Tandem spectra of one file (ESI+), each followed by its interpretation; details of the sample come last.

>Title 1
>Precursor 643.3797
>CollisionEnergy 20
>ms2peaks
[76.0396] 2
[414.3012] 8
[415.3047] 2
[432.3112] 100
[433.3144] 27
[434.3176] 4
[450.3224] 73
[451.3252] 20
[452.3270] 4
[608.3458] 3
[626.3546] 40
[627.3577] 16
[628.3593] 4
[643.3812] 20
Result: C32H55N2O11+; most likely C32H51NO11 as [M+NH4]+. No structure assigned. Likely class: Steroids and steroid derivatives. RT 6.0 min.
Possible structures for C32H51NO11 [M+NH4]+ (probability): Glycochenodeoxycholic acid 3-glucuronide, CC(CCC(=O)NCC(=O)O)C1CCC2C3C(O)CC4CC(OC5OC(C(=O)O)C(O)C(O)C5O)CCC4(C)C3CCC12C 0.18; CC(CCC(=O)NCC(=O)O)C1CCC2C3CCC4CC(OC5OC(C(=O)O)C(O)C(O)C5O)CCC4(C)C3CC(O)C12C (in silico) 0.07; something else 0.75
Peak assignments: 414.3012 C26H40NO3+; 432.3112 C26H42NO4+; 450.3224 C26H44NO5+; 626.3546 C32H52NO11+ (loss of NH3); 643.3812 precursor

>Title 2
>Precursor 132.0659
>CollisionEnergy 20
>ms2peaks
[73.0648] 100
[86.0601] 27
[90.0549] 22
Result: C5H10NO3+; most likely C5H9NO3 as [M+H]+. No structure assigned. Likely class: Carboxylic acids and derivatives. RT 6.1 min.
Possible structures for C5H9NO3 [M+H]+ (probability): N-acetylalanine, CC(=O)NC(C)C(=O)O 0.18; 4-hydroxybut-2-enyl carbamate, NC(=O)OCC=CCO 0.06; 4-hydroxyproline, O=C(O)C1CC(O)CN1 0.06; something else 0.70
Peak assignments: 73.0648 C4H9O+ (loss of CHNO2); 86.0601 C4H8NO+ (loss of CH2O2); 90.0549 C3H8NO2+ (loss of C2H2O)

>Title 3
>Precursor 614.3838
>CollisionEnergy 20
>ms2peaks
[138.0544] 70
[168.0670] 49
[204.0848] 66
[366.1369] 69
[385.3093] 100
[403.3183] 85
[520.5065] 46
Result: Tentative composition C32H56NO10+. Another ion of the same compound would help confirm this. RT 6.1 min.
Peak assignments: 138.0544 C7H8NO2+; 168.0670 C8H10NO3+; 204.0848 C8H14NO5+; 366.1369 C14H24NO10+; 385.3093 C26H41O2+; 403.3183 C26H43O3+

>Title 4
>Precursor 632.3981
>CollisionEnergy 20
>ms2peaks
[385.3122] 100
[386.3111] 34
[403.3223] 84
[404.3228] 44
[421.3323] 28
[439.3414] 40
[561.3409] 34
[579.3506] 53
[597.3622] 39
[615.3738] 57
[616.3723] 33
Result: Tentative composition C32H58NO11+. Likely class: Steroids and steroid derivatives. RT 6.1 min.
Peak assignments: 403.3223 C26H43O3+; 421.3323 C26H45O4+; 439.3414 C26H47O5+; 561.3409 C32H49O8+ (loss of H9NO3); 579.3506 C32H51O9+ (loss of 2 H2O + NH3); 597.3622 C32H53O10+ (loss of H2O + NH3); 615.3738 C32H55O11+ (loss of NH3); 616.3723 C31H54NO11+ (loss of CH4)

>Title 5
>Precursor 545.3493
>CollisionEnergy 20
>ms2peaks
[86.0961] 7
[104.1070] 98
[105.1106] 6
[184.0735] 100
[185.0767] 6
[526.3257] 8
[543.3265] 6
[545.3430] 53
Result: Tentatively the lipid LPC 20:4 (C28H50NO7P, [M+H]+). What was isolated is the M+1 isotope of that ion. RT 6.4 min.

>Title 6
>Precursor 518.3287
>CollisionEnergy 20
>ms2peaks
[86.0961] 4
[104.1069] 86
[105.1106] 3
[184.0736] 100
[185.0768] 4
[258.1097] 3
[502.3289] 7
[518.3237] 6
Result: C26H49NO7P+; most likely C26H48NO7P as [M+H]+. No structure assigned. Likely class: Glycerophospholipids. RT 6.4 min.
Peak assignments: 86.0961 C5H12N+; 104.1069 C5H14NO+; 184.0736 C5H15NO4P+; 518.3237 precursor

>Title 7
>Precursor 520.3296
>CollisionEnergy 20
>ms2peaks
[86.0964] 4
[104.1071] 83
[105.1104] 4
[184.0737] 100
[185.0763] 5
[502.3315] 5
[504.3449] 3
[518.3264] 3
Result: Tentatively the lipid LPC 18:3 (C26H48NO7P, [M+H]+). What was isolated is the M+2 isotope of that ion. RT 6.4 min.

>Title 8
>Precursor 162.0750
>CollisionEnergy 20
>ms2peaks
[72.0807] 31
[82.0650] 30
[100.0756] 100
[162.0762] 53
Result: Tentative composition C6H12NO4+. RT 6.5 min.
Possible structures (probability): CN1CC(O)CC1OC(=O)O as [M+H]+ 0.33; 1,3-dihydroxy-1-methylpyrrolidin-1-ium-2-carboxylic acid, C[N+]1(O)CCC(O)C1C(=O)O as [M]+ 0.04; something else 0.63
Peak assignments: 72.0807 C4H10N+ (loss of C2H2O4); 82.0650 C5H8N+ (loss of CH4O4); 100.0756 C5H10NO+ (loss of CH2O3); 162.0762 precursor

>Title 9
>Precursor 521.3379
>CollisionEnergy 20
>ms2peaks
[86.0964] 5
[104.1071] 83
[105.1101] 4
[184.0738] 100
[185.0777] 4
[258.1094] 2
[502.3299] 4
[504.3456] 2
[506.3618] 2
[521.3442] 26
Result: Tentatively the lipid LPC 18:2 (C26H50NO7P, [M+H]+). What was isolated is the M+1 isotope of that ion. RT 6.5 min.

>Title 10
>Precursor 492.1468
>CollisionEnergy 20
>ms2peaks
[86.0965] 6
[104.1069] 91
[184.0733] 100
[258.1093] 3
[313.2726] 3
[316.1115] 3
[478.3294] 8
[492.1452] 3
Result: Ranked ion formulas (unconfirmed): C21H27NNaO11+, score 0.14. Small ions: 104.1069 C5H14NO+, 86.0965 C5H12N+. RT 6.5 min.

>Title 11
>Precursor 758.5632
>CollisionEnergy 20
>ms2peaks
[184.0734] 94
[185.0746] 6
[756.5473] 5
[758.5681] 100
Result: Tentatively the lipid PC 34:2 (C42H80NO8P, [M+H]+). A better scan would help confirm this. RT 6.6 min.
Peak assignments: 184.0734 C5H15NO4P+; 758.5681 precursor

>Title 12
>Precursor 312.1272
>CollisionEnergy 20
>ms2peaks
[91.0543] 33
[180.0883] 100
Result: [M+H]+ of C12H17N5O5; a weak lead is N2,N2-Dimethylguanosine, CN(C)c1nc2c(ncn2C2OC(CO)C(O)C2O)c(=O)[nH]1 or something close to it. Likely class: Purine nucleosides. RT 6.6 min.
Possible structures for C12H17N5O5 [M+H]+ (probability): N2,N2-Dimethylguanosine, CN(C)c1nc2c(ncn2C2OC(CO)C(O)C2O)c(=O)[nH]1 0.27; CCNc1nc2c(=O)[nH]cnc2n1C1OC(CO)C(O)C1O 0.04; something else 0.69
Peak assignments: 91.0543 C7H7+; 180.0883 C7H10N5O+

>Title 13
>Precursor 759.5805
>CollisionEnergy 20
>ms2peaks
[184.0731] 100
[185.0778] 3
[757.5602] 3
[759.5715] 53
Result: Tentatively the lipid PC 34:2 (C42H80NO8P, [M+H]+). What was isolated is the M+1 isotope of that ion. RT 6.6 min.

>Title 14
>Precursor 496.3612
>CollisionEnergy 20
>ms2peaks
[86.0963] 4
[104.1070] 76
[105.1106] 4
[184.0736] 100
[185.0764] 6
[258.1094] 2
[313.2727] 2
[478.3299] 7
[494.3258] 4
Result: Ranked ion formulas (unconfirmed): C26H51NNaO6+, score 0.14. Small ions: 104.1070 C5H14NO+. RT 6.7 min.

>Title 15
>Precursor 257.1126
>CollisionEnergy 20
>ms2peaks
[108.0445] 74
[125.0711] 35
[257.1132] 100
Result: C11H17N2O5+; most likely C11H16N2O5 as [M+H]+. No structure assigned. A better scan would help confirm this. RT 6.7 min.
Possible structures for C11H16N2O5 [M+H]+ (probability): 1-(beta-Ribofuranosyl)-1,4-dihydronicotinamide, NC(=O)C1=CN(C2OC(CO)C(O)C2O)C=CC1 0.42; O=C(NC1OC(CO)C(O)C1O)C1C=CC=NC1 0.03; something else 0.55
Peak assignments: 108.0445 C6H6NO+; 125.0711 C6H9N2O+; 257.1132 precursor

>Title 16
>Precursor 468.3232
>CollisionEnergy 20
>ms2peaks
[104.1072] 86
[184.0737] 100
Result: Tentative composition C23H51NO4PS+. Likely class: Organonitrogen compounds. RT 6.7 min.
Possible structures (probability): CCCCCCCCCCCCCCCCSCCOP(=O)([O-])OCC[N+](C)(C)C as [M+H]+ 0.18; CCCCCCCCCCCCCCCSCCCOP(=O)(O)OCC[N+](C)(C)C as [M+H]+ 0.06; something else 0.76
Peak assignments: 104.1072 C5H14NO+; 184.0737 C5H15NO4P+

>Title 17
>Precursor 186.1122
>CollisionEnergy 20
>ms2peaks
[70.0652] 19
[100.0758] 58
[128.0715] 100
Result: C9H16NO3+; most likely C9H15NO3 as [M+H]+. No structure assigned. Likely class: Carboxylic acids and derivatives. RT 6.7 min.
Possible structures for C9H15NO3 [M+H]+ (probability): CC(=O)CCN1CCCC1C(=O)O (in silico) 0.18; something else 0.82
Peak assignments: 70.0652 C4H8N+; 100.0758 C5H10NO+ (loss of C4H6O2); 128.0715 C6H10NO2+ (loss of C3H6O)

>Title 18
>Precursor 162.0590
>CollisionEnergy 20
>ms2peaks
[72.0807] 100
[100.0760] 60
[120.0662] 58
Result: Tentative composition C6H12NO2S+. RT 6.7 min.
Peak assignments: 72.0807 C4H10N+ (loss of C2H2O2S); 100.0760 C5H10NO+ (loss of CH2OS)

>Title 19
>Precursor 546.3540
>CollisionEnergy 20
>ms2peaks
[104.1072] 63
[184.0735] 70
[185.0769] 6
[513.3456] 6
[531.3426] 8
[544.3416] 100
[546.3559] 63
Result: Composition C26H54NNaO7P+; not identified further. Likely class: Glycerophospholipids. Another ion of the same compound would help confirm this. RT 6.8 min.
Peak assignments: 104.1072 C5H14NO+; 546.3559 precursor

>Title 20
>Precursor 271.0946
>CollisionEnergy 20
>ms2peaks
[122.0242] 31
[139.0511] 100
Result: C11H15N2O6+; most likely C11H14N2O6 as [M+H]+. No structure assigned. RT 6.8 min.
Peak assignments: 122.0242 C6H4NO2+; 139.0511 C6H7N2O2+

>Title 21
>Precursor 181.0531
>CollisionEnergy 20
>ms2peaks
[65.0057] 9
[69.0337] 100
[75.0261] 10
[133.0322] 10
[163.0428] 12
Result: C6H13O4S+; most likely C6H12O4S as [M+H]+. No structure assigned. A better scan would help confirm this. RT 6.9 min.
Peak assignments: 65.0057 CH5OS+; 69.0337 C4H5O+; 75.0261 C3H7S+; 133.0322 C5H9O2S+ (loss of CH4O2); 163.0428 C6H11O3S+ (loss of H2O)

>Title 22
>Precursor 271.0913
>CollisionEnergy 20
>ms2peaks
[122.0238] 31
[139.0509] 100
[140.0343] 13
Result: C11H15N2O6+; most likely C11H14N2O6 as [M+H]+. No structure assigned. RT 6.9 min.
Possible structures for C11H14N2O6 [M+H]+ (probability): 1 Beta-ribofuranosylpyridin-4-one 3-carboxamide, NC(=O)c1cn(C2OC(CO)C(O)C2O)ccc1=O 0.42; NC(=O)c1cccn(C2OC(CO)C(O)C2O)c1=O 0.03; something else 0.55
Peak assignments: 122.0238 C6H4NO2+; 139.0509 C6H7N2O2+; 140.0343 C6H6NO3+

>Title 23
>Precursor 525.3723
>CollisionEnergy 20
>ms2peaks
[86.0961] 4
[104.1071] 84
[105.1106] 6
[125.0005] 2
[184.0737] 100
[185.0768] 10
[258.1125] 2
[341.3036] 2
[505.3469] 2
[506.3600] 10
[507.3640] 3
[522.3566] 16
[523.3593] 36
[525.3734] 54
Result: Composition C26H55NO7P+; not identified further. Likely class: Glycerophospholipids. What was isolated is the M+1 isotope of that ion. RT 6.9 min.

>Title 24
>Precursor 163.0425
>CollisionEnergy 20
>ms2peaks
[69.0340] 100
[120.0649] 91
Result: Composition C6H11O3S+; not identified further. Another ion of the same compound would help confirm this. RT 6.9 min.
Peak assignments: 69.0340 C4H5O+ (loss of C2H6O2S)

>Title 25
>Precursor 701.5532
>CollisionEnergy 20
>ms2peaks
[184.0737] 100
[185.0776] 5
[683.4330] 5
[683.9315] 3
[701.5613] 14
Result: Probably SM 34:2;O2, C39H77N2O6P, as [M+H]+. A better scan would help confirm this. RT 7.0 min.
Peak assignments: 184.0737 C5H15NO4P+; 701.5613 precursor

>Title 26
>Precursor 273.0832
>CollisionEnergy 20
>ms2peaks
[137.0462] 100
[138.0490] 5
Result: Tentative composition C10H9N8O2+. RT 7.0 min.
Peak assignments: 137.0462 C5H5N4O+

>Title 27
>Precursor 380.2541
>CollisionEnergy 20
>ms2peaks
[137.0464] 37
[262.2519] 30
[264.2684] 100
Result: Composition C18H39NO5P+; not identified further. A better scan would help confirm this. RT 7.1 min.

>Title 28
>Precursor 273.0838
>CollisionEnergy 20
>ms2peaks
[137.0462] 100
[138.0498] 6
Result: Tentative composition C10H9N8O2+. RT 7.1 min.
Peak assignments: 137.0462 C5H5N4O+

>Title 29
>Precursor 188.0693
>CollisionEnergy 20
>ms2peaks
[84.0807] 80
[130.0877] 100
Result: Composition C11H10NO2+; not identified further. A better scan would help confirm this. Some main peaks are unassigned, so the spectrum may be mixed. RT 7.1 min.

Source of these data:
Organism: Homo sapiens
Mass spectrometer: Bruker Impact II QqTOF
Sample metadata: clinical group: compensated NAFLD-related cirrhosis; material: serum; method: HILIC; SeQuant ZIC-pHILIC Column; Bruker Impact II QqTOF; chromatography: HILIC; SeQuant ZIC-pHILIC Column
Study: Cirrhosis-related metabolomics study
